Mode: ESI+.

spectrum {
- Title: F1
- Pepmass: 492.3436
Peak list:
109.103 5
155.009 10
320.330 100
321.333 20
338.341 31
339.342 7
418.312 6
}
Probably LPE O-20:2, C25H50NO6P, as [M+H]+. Retention 7.7 min.
Fragment ions: 155.009: C3H8O5P+ | 320.330: C22H42N+ | 338.341: C22H44NO+

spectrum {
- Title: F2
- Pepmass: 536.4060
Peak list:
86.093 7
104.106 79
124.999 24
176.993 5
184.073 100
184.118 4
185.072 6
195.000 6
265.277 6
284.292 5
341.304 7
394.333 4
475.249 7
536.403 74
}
A weak lead: LPC O-20:1, C28H58NO6P, [M+H]+. Retention 7.7 min.
Fragment ions: 104.106: C5H14NO+ | 124.999: C2H6O4P+ | 176.993: C5H6O5P+ | 284.292: C18H38NO+ | 341.304: C21H41O3+ | 536.403: C28H59NO6P+ precursor

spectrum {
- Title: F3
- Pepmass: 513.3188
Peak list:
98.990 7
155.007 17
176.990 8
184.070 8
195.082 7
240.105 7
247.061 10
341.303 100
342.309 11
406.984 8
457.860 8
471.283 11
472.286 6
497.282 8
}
A weak lead: LPG 18:0, C24H49O9P, [M+H]+. Retention 7.7 min.
Fragment ions: 341.303: C21H41O3+

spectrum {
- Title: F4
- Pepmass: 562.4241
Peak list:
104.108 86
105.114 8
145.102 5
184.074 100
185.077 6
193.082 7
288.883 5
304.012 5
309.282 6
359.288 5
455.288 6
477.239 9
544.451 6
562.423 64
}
A weak lead: LPC O-22:2, C30H60NO6P, [M+H]+. Retention 7.9 min.

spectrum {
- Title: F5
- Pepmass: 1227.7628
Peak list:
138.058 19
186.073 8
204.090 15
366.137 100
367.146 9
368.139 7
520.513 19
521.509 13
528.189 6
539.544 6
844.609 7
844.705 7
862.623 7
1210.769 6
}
Likely formula C60H110N2O23 ([M+H]+, ion C60H111N2O23+). This scan alone may not settle the call. Retention 7.9 min.
Ranked candidates for C60H110N2O23 [M+H]+: Gb4Cer d18:1/16:0, CCCCCCCCCCCCCC=CC(O)C(COC1OC(CO)C(OC2OC(CO)C(OC3OC(CO)C(O)C(OC4OC(CO)C(O)C(O)C4NC(C)=O)C3O)C(O)C2O)C(O)C1O)NC(=O)CCCCCCCCCCCCCCC, p=6% | GA1 d18:1/16:0, CCCCCCCCCCCCCC=CC(O)C(COC1OC(CO)C(OC2OC(CO)C(OC3OC(CO)C(O)C(OC4OC(CO)C(O)C(O)C4O)C3NC(C)=O)C(O)C2O)C(O)C1O)NC(=O)CCCCCCCCCCCCCCC, p=6% | GA1 d20:1/14:0, CCCCCCCCCCCCCCCC=CC(O)C(COC1OC(CO)C(OC2OC(CO)C(OC3OC(CO)C(O)C(OC4OC(CO)C(O)C(O)C4O)C3NC(C)=O)C(O)C2O)C(O)C1O)NC(=O)CCCCCCCCCCCCC, p=4% | GA1 d18:0/28:5, CCCCCCC=CCCCCCCCC(=O)NC(COC1OC(CO)C(OC2OC(CO)C(OC3OC(CO)C(O)C(OC4OC(CO)C(O)C(O)C4O)C3NC(C)=O)C(O)C2O)C(O)C1O)C(O)CCCCCCCCCCCCCCC, p=4% | GA1 d20:0/14:1, CCCCC=CCCCCCCCC(=O)NC(COC1OC(CO)C(OC2OC(CO)C(OC3OC(CO)C(O)C(OC4OC(CO)C(O)C(O)C4O)C3NC(C)=O)C(O)C2O)C(O)C1O)C(O)CCCCCCCCCCCCCCCCC, p=4% | other, p=76%
Fragment ions: 204.090: C11H12N2O2+• | 366.137: C14H24NO10+ | 367.146: C29H19+ | 844.609: C46H86NO12+ | 844.705: C52H94NO7+ | 862.623: C46H88NO13+

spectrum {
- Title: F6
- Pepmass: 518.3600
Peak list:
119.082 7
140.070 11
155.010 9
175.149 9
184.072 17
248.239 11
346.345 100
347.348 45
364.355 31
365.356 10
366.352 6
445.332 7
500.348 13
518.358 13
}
Likely formula C27H52NO6P ([M+H]+, ion C27H53NO6P+). Class: Glycerophospholipids. Retention 7.9 min.
Fragment ions: 140.070: C7H10NO2+ | 155.010: C3H8O5P+ | 346.345: C24H44N+ | 364.355: C24H46NO+ | 500.348: C27H51NO5P+ | 518.358: C27H53NO6P+ precursor

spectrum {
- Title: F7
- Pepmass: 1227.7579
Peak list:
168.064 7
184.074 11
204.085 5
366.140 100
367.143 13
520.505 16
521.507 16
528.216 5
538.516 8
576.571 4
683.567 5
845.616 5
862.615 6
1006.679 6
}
Likely formula C60H110N2O23 ([M+H]+, ion C60H111N2O23+). Class: Sphingolipids. Retention 7.9 min.
Ranked candidates for C60H110N2O23 [M+H]+: Gb4Cer d18:1/16:0, CCCCCCCCCCCCCC=CC(O)C(COC1OC(CO)C(OC2OC(CO)C(OC3OC(CO)C(O)C(OC4OC(CO)C(O)C(O)C4NC(C)=O)C3O)C(O)C2O)C(O)C1O)NC(=O)CCCCCCCCCCCCCCC, p=14% | GA1 d18:1/16:0, CCCCCCCCCCCCCC=CC(O)C(COC1OC(CO)C(OC2OC(CO)C(OC3OC(CO)C(O)C(OC4OC(CO)C(O)C(O)C4O)C3NC(C)=O)C(O)C2O)C(O)C1O)NC(=O)CCCCCCCCCCCCCCC, p=9% | GA1 d18:0/28:5, CCCCCCC=CCCCCCCCC(=O)NC(COC1OC(CO)C(OC2OC(CO)C(OC3OC(CO)C(O)C(OC4OC(CO)C(O)C(O)C4O)C3NC(C)=O)C(O)C2O)C(O)C1O)C(O)CCCCCCCCCCCCCCC, p=6% | GA1 d20:0/14:1, CCCCC=CCCCCCCCC(=O)NC(COC1OC(CO)C(OC2OC(CO)C(OC3OC(CO)C(O)C(OC4OC(CO)C(O)C(O)C4O)C3NC(C)=O)C(O)C2O)C(O)C1O)C(O)CCCCCCCCCCCCCCCCC, p=5% | GA1 d20:1/14:0, CCCCCCCCCCCCCCCC=CC(O)C(COC1OC(CO)C(OC2OC(CO)C(OC3OC(CO)C(O)C(OC4OC(CO)C(O)C(O)C4O)C3NC(C)=O)C(O)C2O)C(O)C1O)NC(=O)CCCCCCCCCCCCC, p=5% | other, p=61%
Fragment ions: 168.064: C8H10NO3+ | 204.085: C8H14NO5+ | 366.140: C14H24NO10+ | 845.616: C43H89O15+

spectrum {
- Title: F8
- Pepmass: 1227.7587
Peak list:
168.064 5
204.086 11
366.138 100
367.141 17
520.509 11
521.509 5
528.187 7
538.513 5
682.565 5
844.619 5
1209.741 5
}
[M+H]+ of C60H110N2O23; a weak lead is CCCCCCCCCCCCCC=CC(O)C(COC1OC(CO)C(OC2OC(CO)C(OC3OC(CO)C(O)C(O)C3NC(C)=O)C(OC3OC(CO)C(O)C(O)C3O)C2O)C(O)C1O)NC(=O)CCCCCCCCCCCCCCC or something close to it. Retention 8.0 min.
Fragment ions: 168.064: C8H10NO3+ | 204.086: C8H14NO5+ | 366.138: C14H24NO10+ | 1209.741: C60H109N2O22+

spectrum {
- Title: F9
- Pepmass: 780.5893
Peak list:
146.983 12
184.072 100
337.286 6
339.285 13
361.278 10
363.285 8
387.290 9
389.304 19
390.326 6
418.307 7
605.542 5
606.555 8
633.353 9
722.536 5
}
Best ion formula, uncertain: C45H83NO7P+. Retention 8.0 min.
Fragment ions: 361.278: C26H35N+• | 387.290: C25H39O3+ | 389.304: C25H41O3+

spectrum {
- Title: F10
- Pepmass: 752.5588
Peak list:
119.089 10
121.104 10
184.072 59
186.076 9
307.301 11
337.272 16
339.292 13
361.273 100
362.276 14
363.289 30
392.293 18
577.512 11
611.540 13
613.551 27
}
Best ion formula, uncertain: C41H80NNaO7P+. This ion alone may not settle the call. Retention 8.0 min.
Fragment ions: 339.292: C24H37N+• | 363.289: C23H39O3+ | 613.551: C39H74NaO3+

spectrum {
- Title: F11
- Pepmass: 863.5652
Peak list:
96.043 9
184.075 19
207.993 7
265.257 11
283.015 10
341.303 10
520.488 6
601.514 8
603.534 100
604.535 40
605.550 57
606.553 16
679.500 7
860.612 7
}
Likely formula C45H83O13P ([M+H]+, ion C45H84O13P+). Class: Glycerophospholipids. Retention 8.0 min.
Fragment ions: 283.015: C15H8O4P+ | 341.303: C21H41O3+ | 603.534: C39H71O4+ | 605.550: C39H73O4+

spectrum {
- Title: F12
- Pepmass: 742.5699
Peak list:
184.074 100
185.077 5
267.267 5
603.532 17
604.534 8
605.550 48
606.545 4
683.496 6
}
Probably PC O-34:3, C42H80NO7P, as [M+H]+. This scan alone may not settle the call. Retention 8.2 min.
Fragment ions: 267.267: C18H35O+ | 603.532: C39H71O4+ | 605.550: C39H73O4+ | 606.545: C38H72NO4+ | 683.496: C39H72O7P+

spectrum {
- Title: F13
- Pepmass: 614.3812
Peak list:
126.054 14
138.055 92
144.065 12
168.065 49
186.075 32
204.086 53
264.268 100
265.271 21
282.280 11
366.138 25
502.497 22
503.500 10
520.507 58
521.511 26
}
By mass alone: 144.065 C6H10NO3+, 138.055 C7H8NO2+. Retention 8.2 min.

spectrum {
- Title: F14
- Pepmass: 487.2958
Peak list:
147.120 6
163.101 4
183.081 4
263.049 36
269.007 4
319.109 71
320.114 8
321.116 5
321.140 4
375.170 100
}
[M+H]+ of C29H43O4P; best candidate, uncertain: CC(C)(C)c1cc2c(c(C(C)(C)C)c1)OP(=O)(O)Oc1c(cc(C(C)(C)C)cc1C(C)(C)C)C2. Class: Organic phosphoric acids and derivatives. Retention 8.2 min.
Ranked candidates for C29H43O4P [M+H]+: CC(C)(C)c1cc2c(c(C(C)(C)C)c1)OP(=O)(O)Oc1c(cc(C(C)(C)C)cc1C(C)(C)C)C2, p=52% | CC(C)(C)c1ccc2c(C(C)(C)C)c1Cc1c(C(C)(C)C)ccc(c1C(C)(C)C)OP(=O)(O)O2, p=4% | COP1(=O)Oc2c(cc(C(C)(C)C)cc2C(C)(C)C)-c2cc(C(C)(C)C)cc(C(C)(C)C)c2O1, p=4% | CC(C)(C)c1cc2c(c(C(C)(C)C)c1)Cc1c(cc(C(C)(C)C)cc1C(C)(C)C)OP(=O)(O)O2, p=4% | other, p=36%
Fragment ions: 183.081: C13H11O+ | 319.109: C17H20O4P+ | 375.170: C21H28O4P+

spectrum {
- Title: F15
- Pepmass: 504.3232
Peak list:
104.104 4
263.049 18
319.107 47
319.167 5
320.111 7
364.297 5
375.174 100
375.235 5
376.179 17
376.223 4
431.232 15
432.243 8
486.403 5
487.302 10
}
Best ion formula, uncertain: C29H47NO4P+. This ion alone may not settle the call. Retention 8.2 min.

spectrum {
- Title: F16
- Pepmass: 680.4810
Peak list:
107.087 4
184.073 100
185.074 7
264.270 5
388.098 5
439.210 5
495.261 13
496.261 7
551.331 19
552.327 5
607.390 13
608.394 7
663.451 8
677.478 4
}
Best ion formula, uncertain: C42H67NO4P+. This scan alone may not settle the call. Retention 8.3 min.
Fragment ions: 264.270: C18H34N+ | 496.261: C29H39NO4P+ | 607.390: C38H56O4P+ | 663.451: C42H64O4P+

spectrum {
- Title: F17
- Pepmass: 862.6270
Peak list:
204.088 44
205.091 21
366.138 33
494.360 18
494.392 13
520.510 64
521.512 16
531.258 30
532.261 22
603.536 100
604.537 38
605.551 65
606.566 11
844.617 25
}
Probably Hex2Cer 34:1;O2, C46H87NO13, as [M+H]+. Retention 8.4 min.
Fragment ions: 366.138: C14H24NO10+ | 494.360: C29H50O6+• | 520.510: C34H66NO2+ | 603.536: C39H71O4+ | 605.551: C39H73O4+ | 844.617: C46H86NO12+

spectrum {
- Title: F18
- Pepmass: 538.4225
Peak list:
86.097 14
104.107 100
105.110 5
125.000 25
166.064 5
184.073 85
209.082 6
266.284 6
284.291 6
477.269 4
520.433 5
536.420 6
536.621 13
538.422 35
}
A weak lead: LPC O-20:0, C28H60NO6P, [M+H]+. Retention 8.4 min.
Fragment ions: 86.097: C5H12N+ | 104.107: C5H14NO+ | 125.000: C2H6O4P+ | 266.284: C18H36N+ | 538.422: C28H61NO6P+ precursor

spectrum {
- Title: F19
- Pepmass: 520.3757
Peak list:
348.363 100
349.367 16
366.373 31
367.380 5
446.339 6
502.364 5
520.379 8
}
Probably LPE O-22:2, C27H54NO6P, as [M+H]+. Retention 8.4 min.
Fragment ions: 348.363: C24H46N+ | 366.373: C24H48NO+ | 446.339: C24H49NO4P+ | 502.364: C27H53NO5P+ | 520.379: C27H55NO6P+ precursor

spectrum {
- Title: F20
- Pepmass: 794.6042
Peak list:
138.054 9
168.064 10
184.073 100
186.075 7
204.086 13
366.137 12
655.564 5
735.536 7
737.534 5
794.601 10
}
Likely formula C46H84NO7P ([M+H]+, ion C46H85NO7P+). Class: Glycerophospholipids. Retention 8.4 min.
Fragment ions: 138.054: C7H8NO2+ | 168.064: C8H10NO3+ | 655.564: C43H75O4+ | 794.601: C46H85NO7P+ precursor

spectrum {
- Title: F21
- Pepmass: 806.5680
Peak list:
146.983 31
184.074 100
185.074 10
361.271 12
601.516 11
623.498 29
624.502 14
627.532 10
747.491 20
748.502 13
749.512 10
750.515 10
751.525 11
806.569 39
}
Likely formula C46H80NO8P ([M+H]+, ion C46H81NO8P+). Class: Glycerophospholipids. Retention 8.5 min.
Fragment ions: 146.983: C4H4O4P+ | 361.271: C23H37O3+ | 601.516: C39H69O4+ | 627.532: C41H71O4+ | 747.491: C43H72O8P+ | 748.502: C43H73O8P+• | 749.512: C43H74O8P+ | 751.525: C43H76O8P+ | 806.569: C46H81NO8P+ precursor

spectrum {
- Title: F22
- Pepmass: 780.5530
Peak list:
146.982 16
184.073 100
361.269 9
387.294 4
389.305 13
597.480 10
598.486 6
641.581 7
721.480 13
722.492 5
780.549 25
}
Best ion formula, uncertain: C42H80NNaO8P+. Class: Glycerophospholipids. Retention 8.5 min.
Fragment ions: 146.982: C2H5NaO4P+ | 361.269: C21H38NaO3+ | 389.305: C25H41O3+ | 641.581: C41H78NaO3+ | 721.480: C39H71NaO8P+ | 780.549: C42H80NNaO8P+ precursor

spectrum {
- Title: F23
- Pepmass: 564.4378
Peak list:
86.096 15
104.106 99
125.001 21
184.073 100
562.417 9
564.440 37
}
A weak lead: LPC O-22:1, C30H62NO6P, [M+H]+. Retention 8.5 min.
Fragment ions: 86.096: C5H12N+ | 104.106: C5H14NO+ | 125.001: C2H6O4P+ | 564.440: C30H63NO6P+ precursor

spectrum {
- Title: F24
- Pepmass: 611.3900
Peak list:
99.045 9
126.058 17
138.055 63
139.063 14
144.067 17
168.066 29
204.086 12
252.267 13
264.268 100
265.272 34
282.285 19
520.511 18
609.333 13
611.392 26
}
Best ion formula, uncertain: C32H55N2O9+. Retention 8.5 min.
Fragment ions: 138.055: C7H8NO2+ | 139.063: C7H9NO2+• | 144.067: C9H8N2+• | 168.066: C8H10NO3+ | 204.086: C8H14NO5+ | 252.267: C17H34N+ | 264.268: C18H34N+ | 611.392: C32H55N2O9+ precursor

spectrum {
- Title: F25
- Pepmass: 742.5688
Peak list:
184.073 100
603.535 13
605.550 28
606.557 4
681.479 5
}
A weak lead: PC O-34:3, C42H80NO7P, [M+H]+. This scan alone may not settle the call. Retention 8.6 min.
Fragment ions: 603.535: C39H71O4+ | 605.550: C39H73O4+ | 606.557: C35H77NO4P+

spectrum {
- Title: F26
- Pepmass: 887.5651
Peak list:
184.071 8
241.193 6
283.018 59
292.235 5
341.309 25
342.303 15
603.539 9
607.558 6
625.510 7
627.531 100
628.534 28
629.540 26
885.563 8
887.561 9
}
Probably PI 38:4, C47H83O13P, as [M+H]+. This scan alone may not settle the call. Retention 8.6 min.
Fragment ions: 241.193: C18H25+ | 627.531: C41H71O4+ | 887.561: C47H84O13P+ precursor

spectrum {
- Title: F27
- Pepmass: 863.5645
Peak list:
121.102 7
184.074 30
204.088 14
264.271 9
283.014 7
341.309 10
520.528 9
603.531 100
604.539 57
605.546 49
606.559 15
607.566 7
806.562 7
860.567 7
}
Likely formula C45H83O13P ([M+H]+, ion C45H84O13P+). Class: Glycerophospholipids. Retention 8.6 min.
Fragment ions: 121.102: C9H13+ | 283.014: C15H8O4P+ | 603.531: C39H71O4+ | 604.539: C39H72O4+• | 605.546: C39H73O4+ | 607.566: C39H75O4+

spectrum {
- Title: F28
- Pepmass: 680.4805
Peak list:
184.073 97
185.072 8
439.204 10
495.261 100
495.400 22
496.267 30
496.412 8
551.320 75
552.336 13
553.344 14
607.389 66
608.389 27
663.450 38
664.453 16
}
Composition C42H67NO4P+; not identified further. Retention 8.6 min.
Fragment ions: 439.204: C26H32O4P+ | 495.400: C37H51+ | 552.336: C34H49O4P+• | 553.344: C34H50O4P+ | 607.389: C38H56O4P+ | 608.389: C37H55NO4P+ | 663.450: C42H64O4P+

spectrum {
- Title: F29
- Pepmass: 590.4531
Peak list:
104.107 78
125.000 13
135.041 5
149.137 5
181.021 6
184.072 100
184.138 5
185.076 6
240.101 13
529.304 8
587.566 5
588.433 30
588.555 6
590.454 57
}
A weak lead: LPC O-24:2, C32H64NO6P, [M+H]+. Retention 8.7 min.
Fragment ions: 104.107: C5H14NO+ | 125.000: C2H6O4P+ | 590.454: C32H65NO6P+ precursor

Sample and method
Organism or sample type: Homo sapiens
Instrument: maXis
Study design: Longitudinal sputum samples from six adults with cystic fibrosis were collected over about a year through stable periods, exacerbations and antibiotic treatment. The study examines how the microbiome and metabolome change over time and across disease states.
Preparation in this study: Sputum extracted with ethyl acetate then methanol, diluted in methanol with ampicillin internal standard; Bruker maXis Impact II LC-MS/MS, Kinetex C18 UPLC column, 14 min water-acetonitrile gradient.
This injection: clinical group: cystic fibrosis; extract: ethyl acetate and methanol; method: Bruker maXis Impact II, C18 reversed-phase LC-MS/MS; material: sputum
Study: Longitudinal CF Sputum Samples
